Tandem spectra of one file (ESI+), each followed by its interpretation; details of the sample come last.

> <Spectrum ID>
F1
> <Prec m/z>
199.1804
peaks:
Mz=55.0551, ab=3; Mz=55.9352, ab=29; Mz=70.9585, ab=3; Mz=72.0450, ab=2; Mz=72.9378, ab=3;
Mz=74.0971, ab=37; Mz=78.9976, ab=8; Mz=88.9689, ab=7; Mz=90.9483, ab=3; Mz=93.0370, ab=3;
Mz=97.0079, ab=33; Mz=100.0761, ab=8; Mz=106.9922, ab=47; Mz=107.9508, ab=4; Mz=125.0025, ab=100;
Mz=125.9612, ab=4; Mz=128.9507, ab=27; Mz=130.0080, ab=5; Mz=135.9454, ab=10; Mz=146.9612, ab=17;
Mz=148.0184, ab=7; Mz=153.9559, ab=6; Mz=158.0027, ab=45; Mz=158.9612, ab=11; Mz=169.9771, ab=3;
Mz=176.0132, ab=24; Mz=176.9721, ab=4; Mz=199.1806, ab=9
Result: Tentative composition C11H23N2O+. A better scan would help confirm this. Much of the strong signal is not assigned to this ion. RT = 5.1 min

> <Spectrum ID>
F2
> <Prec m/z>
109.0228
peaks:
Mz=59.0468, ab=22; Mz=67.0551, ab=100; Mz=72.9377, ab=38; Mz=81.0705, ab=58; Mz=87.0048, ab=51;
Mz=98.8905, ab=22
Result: No confident match or formula. RT = 5.1 min

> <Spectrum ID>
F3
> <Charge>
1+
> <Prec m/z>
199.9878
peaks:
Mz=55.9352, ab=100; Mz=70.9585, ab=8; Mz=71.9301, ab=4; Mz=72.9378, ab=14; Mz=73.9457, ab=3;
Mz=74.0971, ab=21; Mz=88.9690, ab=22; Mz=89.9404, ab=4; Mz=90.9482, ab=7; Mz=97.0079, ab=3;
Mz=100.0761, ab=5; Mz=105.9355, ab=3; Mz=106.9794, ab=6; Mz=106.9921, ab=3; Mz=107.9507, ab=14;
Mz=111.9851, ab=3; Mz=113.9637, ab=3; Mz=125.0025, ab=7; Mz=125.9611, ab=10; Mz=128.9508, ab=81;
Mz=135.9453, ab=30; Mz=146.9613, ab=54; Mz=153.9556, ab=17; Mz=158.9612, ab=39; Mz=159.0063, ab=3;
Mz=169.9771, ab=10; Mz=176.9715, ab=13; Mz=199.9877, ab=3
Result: Reads as inorganic or metal-containing ion. RT = 5.2 min

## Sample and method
Instrument: Q Exactive
Run details: method: C18 positive, Q Exactive Plus; run type: blank
Project: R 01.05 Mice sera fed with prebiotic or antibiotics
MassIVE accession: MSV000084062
